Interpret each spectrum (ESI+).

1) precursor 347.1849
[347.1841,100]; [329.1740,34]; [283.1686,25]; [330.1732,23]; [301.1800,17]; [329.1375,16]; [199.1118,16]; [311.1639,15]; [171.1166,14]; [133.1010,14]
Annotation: Small ions: 171.1166 C13H15+, 133.1010 C10H13+. RT = 6.7 min

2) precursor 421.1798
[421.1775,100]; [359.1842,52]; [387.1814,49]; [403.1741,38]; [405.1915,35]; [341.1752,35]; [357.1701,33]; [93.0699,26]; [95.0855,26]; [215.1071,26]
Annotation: Small ions: 95.0855 C7H11+, 93.0699 C7H9+. RT = 6.7 min

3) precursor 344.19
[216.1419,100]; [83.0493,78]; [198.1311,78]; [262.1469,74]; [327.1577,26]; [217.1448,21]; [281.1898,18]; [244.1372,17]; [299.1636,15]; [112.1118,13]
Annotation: Small ions: 112.1118 C7H14N+. RT = 6.7 min

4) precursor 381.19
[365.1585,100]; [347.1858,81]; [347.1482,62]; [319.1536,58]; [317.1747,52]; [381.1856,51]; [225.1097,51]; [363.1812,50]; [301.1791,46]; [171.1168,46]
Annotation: Small ions: 171.1168 C13H15+. RT = 6.7 min

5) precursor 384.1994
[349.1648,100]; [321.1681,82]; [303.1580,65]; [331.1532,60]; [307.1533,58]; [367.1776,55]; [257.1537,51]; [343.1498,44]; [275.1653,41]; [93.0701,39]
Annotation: Small ions: 93.0701 C7H9+. RT = 6.8 min

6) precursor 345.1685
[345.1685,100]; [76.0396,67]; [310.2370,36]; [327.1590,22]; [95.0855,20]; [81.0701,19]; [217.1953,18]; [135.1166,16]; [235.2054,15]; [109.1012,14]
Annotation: Small ions: 135.1166 C10H15+, 109.1012 C8H13+, 95.0855 C7H11+, 81.0701 C6H9+, 76.0396 C2H6NO2+. RT = 6.8 min

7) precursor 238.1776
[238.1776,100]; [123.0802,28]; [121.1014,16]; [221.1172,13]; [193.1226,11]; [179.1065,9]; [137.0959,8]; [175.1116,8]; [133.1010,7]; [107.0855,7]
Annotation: Not annotated. RT = 6.8 min

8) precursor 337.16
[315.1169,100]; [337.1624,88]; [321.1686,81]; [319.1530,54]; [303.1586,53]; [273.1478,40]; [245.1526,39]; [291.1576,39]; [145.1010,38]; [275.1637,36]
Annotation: Small ions: 145.1010 C11H13+. RT = 6.8 min

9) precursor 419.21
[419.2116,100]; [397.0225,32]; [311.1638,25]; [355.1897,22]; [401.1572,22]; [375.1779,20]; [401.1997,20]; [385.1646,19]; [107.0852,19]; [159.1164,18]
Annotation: Small ions: 159.1164 C12H15+, 107.0852 C8H11+. RT = 6.8 min

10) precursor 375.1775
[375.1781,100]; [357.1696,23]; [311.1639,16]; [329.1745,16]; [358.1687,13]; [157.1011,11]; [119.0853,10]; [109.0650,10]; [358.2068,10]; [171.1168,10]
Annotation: Small ions: 171.1168 C13H15+, 157.1011 C12H13+, 119.0853 C9H11+. RT = 6.8 min

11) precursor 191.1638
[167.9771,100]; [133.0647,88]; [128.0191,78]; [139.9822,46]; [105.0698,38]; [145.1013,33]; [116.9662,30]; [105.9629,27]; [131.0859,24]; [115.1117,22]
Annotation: Unknown. RT = 6.8 min

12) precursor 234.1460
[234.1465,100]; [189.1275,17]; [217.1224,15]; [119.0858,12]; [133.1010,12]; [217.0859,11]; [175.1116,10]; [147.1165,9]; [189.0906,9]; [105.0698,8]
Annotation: Unassigned. RT = 6.8 min

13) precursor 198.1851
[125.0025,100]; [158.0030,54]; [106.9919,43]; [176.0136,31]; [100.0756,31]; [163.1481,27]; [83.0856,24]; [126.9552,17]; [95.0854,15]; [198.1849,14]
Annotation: Small ions: 95.0854 C7H11+, 83.0856 C6H11+. RT = 6.8 min

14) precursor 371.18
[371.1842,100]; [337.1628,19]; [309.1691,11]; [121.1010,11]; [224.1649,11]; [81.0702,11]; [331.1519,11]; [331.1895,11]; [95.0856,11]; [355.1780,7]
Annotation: Small ions: 121.1010 C9H13+, 95.0856 C7H11+, 81.0702 C6H9+. RT = 6.8 min

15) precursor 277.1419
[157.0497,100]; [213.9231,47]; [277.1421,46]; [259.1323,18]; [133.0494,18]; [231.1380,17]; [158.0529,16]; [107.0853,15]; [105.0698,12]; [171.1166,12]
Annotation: Small ions: 171.1166 C13H15+, 107.0853 C8H11+, 105.0698 C8H9+. RT = 6.8 min

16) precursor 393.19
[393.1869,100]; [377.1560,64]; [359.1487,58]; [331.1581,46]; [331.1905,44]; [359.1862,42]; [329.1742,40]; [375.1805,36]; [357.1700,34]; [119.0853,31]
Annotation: Small ions: 119.0853 C9H11+. RT = 6.8 min

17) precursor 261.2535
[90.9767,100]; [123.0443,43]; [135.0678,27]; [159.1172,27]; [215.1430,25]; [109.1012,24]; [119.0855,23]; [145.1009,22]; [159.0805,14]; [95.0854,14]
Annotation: Unassigned. RT = 6.8 min

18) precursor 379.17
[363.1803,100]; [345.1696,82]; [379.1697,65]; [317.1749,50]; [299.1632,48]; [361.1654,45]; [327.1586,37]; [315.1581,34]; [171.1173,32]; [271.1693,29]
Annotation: Small ions: 171.1173 C13H15+. RT = 6.8 min

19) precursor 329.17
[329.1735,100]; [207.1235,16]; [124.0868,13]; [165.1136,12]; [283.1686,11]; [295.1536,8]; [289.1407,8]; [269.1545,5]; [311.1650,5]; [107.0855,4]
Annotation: Small ions: 107.0855 C8H11+. RT = 6.9 min

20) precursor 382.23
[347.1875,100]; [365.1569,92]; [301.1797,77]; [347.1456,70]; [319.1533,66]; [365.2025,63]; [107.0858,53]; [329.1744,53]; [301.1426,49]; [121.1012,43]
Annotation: Small ions: 121.1012 C9H13+, 107.0858 C8H11+. RT = 6.9 min

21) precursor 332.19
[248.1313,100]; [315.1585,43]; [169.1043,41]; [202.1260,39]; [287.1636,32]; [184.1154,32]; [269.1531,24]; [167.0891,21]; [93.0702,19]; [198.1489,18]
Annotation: Small ions: 93.0702 C7H9+. RT = 6.9 min

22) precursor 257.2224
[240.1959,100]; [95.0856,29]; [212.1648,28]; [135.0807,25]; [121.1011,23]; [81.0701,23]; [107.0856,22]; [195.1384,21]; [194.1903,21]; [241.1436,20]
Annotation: Small ions: 121.1011 C9H13+, 107.0856 C8H11+, 95.0856 C7H11+, 81.0701 C6H9+. RT = 6.9 min

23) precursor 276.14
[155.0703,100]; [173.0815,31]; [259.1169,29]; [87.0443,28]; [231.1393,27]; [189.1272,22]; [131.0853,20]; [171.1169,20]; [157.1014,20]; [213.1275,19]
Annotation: Small ions: 171.1169 C13H15+, 157.1014 C12H13+, 131.0853 C10H11+. RT = 6.9 min

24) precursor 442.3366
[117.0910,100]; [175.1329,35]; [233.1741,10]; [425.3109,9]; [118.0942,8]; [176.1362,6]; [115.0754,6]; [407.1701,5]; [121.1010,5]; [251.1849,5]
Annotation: No confident match or formula. RT = 6.9 min

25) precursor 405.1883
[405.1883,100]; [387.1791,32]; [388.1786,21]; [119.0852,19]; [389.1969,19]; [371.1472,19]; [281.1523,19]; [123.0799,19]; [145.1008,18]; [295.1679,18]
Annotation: Small ions: 145.1008 C11H13+, 119.0852 C9H11+. RT = 6.9 min

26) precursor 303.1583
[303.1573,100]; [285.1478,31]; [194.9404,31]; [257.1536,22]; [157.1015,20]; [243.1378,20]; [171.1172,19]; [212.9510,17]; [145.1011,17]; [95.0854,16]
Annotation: Small ions: 171.1172 C13H15+, 157.1015 C12H13+, 145.1011 C11H13+, 95.0854 C7H11+. RT = 6.9 min

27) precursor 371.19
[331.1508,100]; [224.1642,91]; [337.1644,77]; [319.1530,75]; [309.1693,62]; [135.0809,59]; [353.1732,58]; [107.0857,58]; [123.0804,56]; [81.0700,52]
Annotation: Small ions: 135.0809 C9H11O+, 107.0857 C8H11+, 81.0700 C6H9+. RT = 6.9 min

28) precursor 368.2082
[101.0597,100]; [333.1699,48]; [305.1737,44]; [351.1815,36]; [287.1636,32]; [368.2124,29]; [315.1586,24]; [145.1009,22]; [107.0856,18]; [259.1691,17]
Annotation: Small ions: 145.1009 C11H13+, 107.0856 C8H11+. RT = 6.9 min

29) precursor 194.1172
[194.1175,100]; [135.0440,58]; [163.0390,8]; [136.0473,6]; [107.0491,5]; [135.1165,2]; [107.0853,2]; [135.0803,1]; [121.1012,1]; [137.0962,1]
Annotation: No annotation. RT = 6.9 min

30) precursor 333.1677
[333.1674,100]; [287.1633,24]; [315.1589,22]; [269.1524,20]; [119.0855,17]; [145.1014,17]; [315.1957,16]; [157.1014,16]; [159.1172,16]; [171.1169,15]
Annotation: Small ions: 171.1169 C13H15+, 159.1172 C12H15+, 157.1014 C12H13+, 145.1014 C11H13+, 119.0855 C9H11+. RT = 7.0 min

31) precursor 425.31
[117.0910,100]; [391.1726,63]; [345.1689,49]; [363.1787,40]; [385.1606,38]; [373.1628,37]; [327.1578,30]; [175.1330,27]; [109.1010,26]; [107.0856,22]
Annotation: Small ions: 109.1010 C8H13+, 107.0856 C8H11+. RT = 7.0 min

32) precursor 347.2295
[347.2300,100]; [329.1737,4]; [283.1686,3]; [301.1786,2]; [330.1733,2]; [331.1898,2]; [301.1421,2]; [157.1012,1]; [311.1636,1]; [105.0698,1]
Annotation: Small ions: 105.0698 C8H9+. RT = 7.0 min

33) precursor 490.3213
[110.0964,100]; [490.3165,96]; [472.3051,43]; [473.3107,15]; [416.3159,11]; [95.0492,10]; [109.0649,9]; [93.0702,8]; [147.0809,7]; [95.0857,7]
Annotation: Small ions: 110.0964 C7H12N+, 95.0857 C7H11+, 93.0702 C7H9+. RT = 7.0 min

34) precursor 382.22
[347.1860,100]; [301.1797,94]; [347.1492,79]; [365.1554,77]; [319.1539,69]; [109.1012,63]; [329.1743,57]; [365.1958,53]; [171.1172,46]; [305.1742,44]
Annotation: Small ions: 171.1172 C13H15+, 109.1012 C8H13+. RT = 7.0 min

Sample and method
Source given for the study: environmental samples
MS platform: Q Exactive
Preparation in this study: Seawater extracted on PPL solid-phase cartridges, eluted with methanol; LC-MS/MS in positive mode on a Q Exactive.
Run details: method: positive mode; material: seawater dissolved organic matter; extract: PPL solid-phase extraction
Project: Marine DOM Hawaii K-Bay Survey
